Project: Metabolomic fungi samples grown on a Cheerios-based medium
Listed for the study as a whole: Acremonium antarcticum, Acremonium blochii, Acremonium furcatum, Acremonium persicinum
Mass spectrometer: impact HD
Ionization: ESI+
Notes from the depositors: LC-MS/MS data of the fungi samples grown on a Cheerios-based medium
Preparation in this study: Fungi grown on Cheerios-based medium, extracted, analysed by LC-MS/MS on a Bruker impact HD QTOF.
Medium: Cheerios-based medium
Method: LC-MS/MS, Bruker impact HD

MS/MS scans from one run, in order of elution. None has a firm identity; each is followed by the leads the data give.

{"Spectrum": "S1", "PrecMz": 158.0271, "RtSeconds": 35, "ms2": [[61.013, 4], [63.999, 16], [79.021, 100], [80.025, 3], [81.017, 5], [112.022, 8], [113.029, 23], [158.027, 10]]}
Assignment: Likely formula C6H7NO2S ([M+H]+, ion C6H8NO2S+).

{"Spectrum": "S2", "PrecMz": 316.2123, "RtSeconds": 80, "ms2": [[81.072, 5], [84.081, 5, "C5H10N+"], [85.064, 11, "C5H9O+"], [99.043, 16, "C5H7O2+"], [102.091, 8, "C5H12NO+"], [105.035, 11], [115.040, 24, "C5H7O3+"], [123.082, 5], [123.118, 8, "C9H15+"], [144.064, 4], [149.058, 16, "C9H9O2+"], [159.065, 44, "C7H11O4+"], [162.977, 4], [176.092, 20, "C7H14NO4+"], [182.001, 4], [200.005, 4], [216.123, 100, "C10H18NO4+"], [217.129, 13], [237.111, 5], [242.140, 4, "C12H20NO4+"], [316.212, 19, "C16H30NO5+ precursor"]]}
Assignment: [M+H]+ of C16H29NO5; best candidate, uncertain: COC(=O)CCC(=O)OCCN1C(C)(C)CC(O)CC1(C)C. Confidence 0.53.
Chance of each structure for C16H29NO5 [M+H]+: COC(=O)CCC(=O)OCCN1C(C)(C)CC(O)CC1(C)C: 0.53 | C=C(CC(=O)OC)OOCCN1C(C)(C)CC(O)CC1(C)C: 0.06 | COC(=O)CCC(=O)OCCN1C(C)(C)CCC(O)C1(C)C: 0.03 | not listed: 0.38

{"Spectrum": "S3", "PrecMz": 316.2125, "RtSeconds": 133, "ms2": [[81.071, 10, "C6H9+"], [84.081, 10, "C5H10N+"], [101.062, 3], [102.092, 100, "C5H12NO+"], [103.095, 6], [105.034, 8, "C7H5O+"], [115.039, 11, "C5H7O3+"], [123.116, 22, "C9H15+"], [124.115, 4], [128.108, 10], [149.059, 16, "C9H9O2+"], [184.172, 4], [316.214, 15, "C16H30NO5+ precursor"]]}
Assignment: Likely formula C16H29NO5 ([M+H]+, ion C16H30NO5+). Class: Fatty Acyls. Confidence 0.90.
Chance of each structure for C16H29NO5 [M+H]+: COC(=O)CCC(=O)OCCN1C(C)(C)CC(O)CC1(C)C: 0.11 | CC1(C)CC(OC(=O)CCCC(=O)O)CC(C)(C)N1CCO (in silico): 0.03 | COC(=O)CCC(=O)OC1CC(C)(C)N(CCO)C(C)(C)C1 (in silico): 0.03 | not listed: 0.83

{"Spectrum": "S4", "PrecMz": 316.2124, "RtSeconds": 134, "ms2": [[81.069, 11, "C6H9+"], [84.080, 8, "C5H10N+"], [102.092, 100, "C5H12NO+"], [103.095, 3], [105.032, 4], [115.044, 4], [123.117, 25, "C9H15+"], [124.122, 4], [128.108, 10, "C7H14NO+"], [149.059, 13, "C9H9O2+"], [316.213, 21, "C16H30NO5+ precursor"]]}
Assignment: Likely formula C16H29NO5 ([M+H]+, ion C16H30NO5+). Class: Fatty Acyls. Confidence 0.90.
Chance of each structure for C16H29NO5 [M+H]+: COC(=O)CCC(=O)OCCN1C(C)(C)CC(O)CC1(C)C: 0.11 | CC1(C)CC(OC(=O)CCCC(=O)O)CC(C)(C)N1CCO (in silico): 0.03 | COC(=O)CCC(=O)OC1CC(C)(C)N(CCO)C(C)(C)C1 (in silico): 0.03 | not listed: 0.83

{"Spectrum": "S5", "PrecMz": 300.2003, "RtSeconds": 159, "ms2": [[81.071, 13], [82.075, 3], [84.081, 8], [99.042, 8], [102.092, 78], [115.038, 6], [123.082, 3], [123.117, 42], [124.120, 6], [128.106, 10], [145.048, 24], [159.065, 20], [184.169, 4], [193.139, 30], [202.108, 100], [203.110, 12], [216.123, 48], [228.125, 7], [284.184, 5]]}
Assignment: Likely magnesium adduct ion: MgC12H31NO4Na+. Confidence 0.56.

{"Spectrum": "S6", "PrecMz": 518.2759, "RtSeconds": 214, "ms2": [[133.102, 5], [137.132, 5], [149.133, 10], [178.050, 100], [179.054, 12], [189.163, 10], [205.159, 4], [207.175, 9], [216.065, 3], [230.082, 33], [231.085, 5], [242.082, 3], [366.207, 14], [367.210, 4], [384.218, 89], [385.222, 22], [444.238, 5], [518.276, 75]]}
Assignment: Fragments with one fitting formula: 149.133 C11H17+. Ranked ion formulas (unconfirmed): C28H40NO8+, score 0.31. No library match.

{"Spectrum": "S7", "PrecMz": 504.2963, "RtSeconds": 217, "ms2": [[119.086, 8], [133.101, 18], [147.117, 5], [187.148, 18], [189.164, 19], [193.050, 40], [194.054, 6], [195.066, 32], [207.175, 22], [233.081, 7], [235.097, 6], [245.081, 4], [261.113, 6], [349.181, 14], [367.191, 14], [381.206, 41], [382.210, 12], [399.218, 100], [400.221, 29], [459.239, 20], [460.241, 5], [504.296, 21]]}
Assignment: Precursor loses C2H7N to 459.239. Fragments with one fitting formula: 147.117 C11H15+, 133.101 C10H13+, 119.086 C9H11+. No confident formula. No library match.

{"Spectrum": "S8", "PrecMz": 445.2342, "RtSeconds": 218, "ms2": [[178.049, 12, "C9H8NO3+"], [189.163, 4], [204.066, 5, "C11H10NO3+"], [220.062, 3], [222.076, 100, "C11H12NO4+"], [223.080, 11], [232.060, 5, "C12H10NO4+"], [272.055, 24, "C14H10NO5+"], [302.035, 5], [303.044, 7], [317.101, 4], [345.090, 20], [384.220, 3], [402.226, 4, "C23H32NO5+"], [403.155, 4], [428.244, 4]]}
Assignment: Ion formula probably C24H33N2O6+. Confidence 0.57.

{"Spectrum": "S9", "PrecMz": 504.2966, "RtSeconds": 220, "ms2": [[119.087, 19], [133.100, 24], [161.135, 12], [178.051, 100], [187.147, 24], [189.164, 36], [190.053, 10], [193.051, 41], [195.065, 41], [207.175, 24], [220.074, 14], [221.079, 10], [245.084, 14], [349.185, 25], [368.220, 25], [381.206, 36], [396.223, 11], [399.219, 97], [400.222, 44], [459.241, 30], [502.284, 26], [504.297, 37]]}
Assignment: Precursor loses C2H7N to 459.241. Fragments with one fitting formula: 119.087 C9H11+. No confident formula. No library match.

{"Spectrum": "S10", "PrecMz": 625.3920, "RtSeconds": 227, "ms2": [[86.097, 16, "C5H12N+"], [181.134, 56, "C10H17N2O+"], [185.129, 16, "C9H17N2O2+"], [209.129, 100, "C11H17N2O2+"], [210.132, 12], [264.171, 12, "C14H22N3O2+"], [265.155, 22, "C14H21N2O3+"], [282.182, 22, "C14H24N3O3+"], [292.166, 32, "C15H22N3O3+"], [310.177, 43, "C15H24N3O4+"], [322.213, 60, "C17H28N3O3+"], [323.216, 12], [378.239, 22, "C20H32N3O4+"], [393.250, 36], [405.251, 18], [449.278, 15], [476.288, 39], [494.298, 20], [579.388, 18, "C29H51N6O6+"], [589.372, 44, "C30H49N6O6+"], [590.374, 16], [607.382, 27, "C30H51N6O7+"]]}
Assignment: Likely formula C30H52N6O8 ([M+H]+, ion C30H53N6O8+). Confidence 0.74.

{"Spectrum": "S11", "PrecMz": 607.3813, "RtSeconds": 227, "ms2": [[86.097, 18, "C5H12N+"], [153.138, 14, "C9H17N2+"], [157.133, 17, "C8H17N2O+"], [181.134, 86, "C10H17N2O+"], [182.137, 12], [185.129, 22, "C9H17N2O2+"], [195.111, 8], [209.129, 100, "C11H17N2O2+"], [210.131, 18], [265.156, 23, "C14H21N2O3+"], [292.166, 16, "C15H22N3O3+"], [294.218, 8, "C16H28N3O2+"], [308.198, 11, "C16H26N3O3+"], [310.176, 20, "C15H24N3O4+"], [322.214, 76], [323.216, 14], [378.239, 12, "C20H32N3O4+"], [393.252, 27, "C20H33N4O4+"], [405.248, 9], [456.242, 13, "C20H34N5O7+"], [476.286, 15, "C24H38N5O5+"], [589.375, 12, "C30H49N6O6+"]]}
Assignment: Likely formula C30H50N6O7 ([M+H]+, ion C30H51N6O7+). Class: Carboxylic acids and derivatives. Confidence 0.84.
Chance of each structure for C30H50N6O7 [M+H]+: fusahexin, CC(C)CC1NC(=O)C(C)NC(=O)C(CC(C)C)NC(=O)C(CC(C)C)NC(=O)C2CCC3OC(C)C(NC1=O)C(=O)N32: 0.15 | not listed: 0.85

{"Spectrum": "S12", "PrecMz": 546.3066, "RtSeconds": 228, "ms2": [[119.086, 7, "C9H11+"], [133.101, 43, "C10H13+"], [135.117, 7, "C10H15+"], [147.117, 10, "C11H15+"], [187.148, 21, "C14H19+"], [189.164, 13, "C14H21+"], [193.050, 27, "C10H9O4+"], [195.066, 42, "C10H11O4+"], [206.167, 6], [207.066, 6, "C11H11O4+"], [207.175, 12, "C14H23O+"], [233.081, 13, "C13H13O4+"], [261.113, 10, "C15H17O4+"], [349.181, 40], [350.184, 10], [381.207, 86, "C24H29O4+"], [382.211, 24], [399.218, 100, "C24H31O5+"], [400.221, 27], [441.229, 14, "C26H33O6+"], [501.249, 13, "C28H37O8+"], [546.307, 26, "C30H44NO8+ precursor"]]}
Assignment: Ion formula probably C30H44NO8+. Confidence 0.53.

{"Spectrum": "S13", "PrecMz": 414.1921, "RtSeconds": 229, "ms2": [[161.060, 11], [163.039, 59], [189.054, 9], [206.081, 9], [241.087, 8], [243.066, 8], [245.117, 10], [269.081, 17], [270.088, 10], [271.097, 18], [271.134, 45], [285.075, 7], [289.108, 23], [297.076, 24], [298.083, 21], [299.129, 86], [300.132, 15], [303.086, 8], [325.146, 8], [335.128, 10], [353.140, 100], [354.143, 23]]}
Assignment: Ranked ion formulas (unconfirmed): C23H28NO6+, score 0.64. If C23H28NO6+: fragment formulas: 353.140 C21H21O5+, 335.128 C21H19O4+, 303.086 C16H15O6+, 299.129 C18H19O4+, 297.076 C17H13O5+, 289.108 C16H17O5+, 285.075 C16H13O5+, 271.134 C17H19O3+, 271.097 C16H15O4+, 269.081 C16H13O4+, 245.117 C15H17O3+, 243.066 C14H11O4+, 241.087 C15H13O3+, 206.081 C11H12NO3+, 189.054 C11H9O3+, 163.039 C9H7O3+, 161.060 C10H9O2+. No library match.

{"Spectrum": "S14", "PrecMz": 607.3818, "RtSeconds": 231, "ms2": [[86.097, 12, "C5H12N+"], [153.140, 6, "C9H17N2+"], [157.133, 6, "C8H17N2O+"], [163.038, 7, "C9H7O3+"], [181.133, 75, "C10H17N2O+"], [182.138, 8], [185.129, 8, "C9H17N2O2+"], [197.127, 4], [209.129, 100, "C11H17N2O2+"], [210.132, 10], [215.139, 9, "C10H19N2O3+"], [268.166, 7, "C13H22N3O3+"], [286.176, 6, "C13H24N3O4+"], [294.218, 7, "C16H28N3O2+"], [322.213, 72, "C17H28N3O3+"], [323.216, 19], [351.195, 4], [381.250, 4, "C19H33N4O4+"], [393.250, 33, "C20H33N4O4+"], [394.254, 6], [429.229, 31, "C25H33O6+"], [430.228, 7, "C18H32N5O7+"]]}
Assignment: Ion formula probably C30H51N6O7+. Confidence 0.68.
Chance of each structure for C30H50N6O7 [M+H]+: fusahexin, CC(C)CC1NC(=O)C(C)NC(=O)C(CC(C)C)NC(=O)C(CC(C)C)NC(=O)C2CCC3OC(C)C(NC1=O)C(=O)N32: 0.10 | CCC(C)C1NC(=O)C2CC=CN2C(=O)C(C(C)O)NC(=O)C(CC(C)C)NC(=O)C(C)NC(=O)C(CC(C)C)NC1=O (in silico): 0.07 | not listed: 0.83

{"Spectrum": "S15", "PrecMz": 607.3815, "RtSeconds": 233, "ms2": [[86.097, 14, "C5H12N+"], [157.133, 6, "C8H17N2O+"], [163.039, 15, "C9H7O3+"], [181.050, 9], [181.134, 74, "C10H17N2O+"], [182.137, 8], [185.129, 11, "C9H17N2O2+"], [187.147, 8, "C14H19+"], [189.164, 6, "C14H21+"], [209.129, 100, "C11H17N2O2+"], [210.134, 11], [215.140, 9, "C10H19N2O3+"], [286.177, 7, "C13H24N3O4+"], [294.219, 9, "C16H28N3O2+"], [322.213, 68, "C17H28N3O3+"], [323.215, 14], [351.197, 8, "C12H27N6O6+"], [369.207, 9], [393.251, 37, "C20H33N4O4+"], [394.255, 9], [429.227, 39, "C25H33O6+"], [430.230, 9]]}
Assignment: Ion formula probably C30H51N6O7+. Confidence 0.68.
Chance of each structure for C30H50N6O7 [M+H]+: fusahexin, CC(C)CC1NC(=O)C(C)NC(=O)C(CC(C)C)NC(=O)C(CC(C)C)NC(=O)C2CCC3OC(C)C(NC1=O)C(=O)N32: 0.10 | CCC(C)C1NC(=O)C2CC=CN2C(=O)C(C(C)O)NC(=O)C(CC(C)C)NC(=O)C(C)NC(=O)C(CC(C)C)NC1=O (in silico): 0.07 | not listed: 0.83
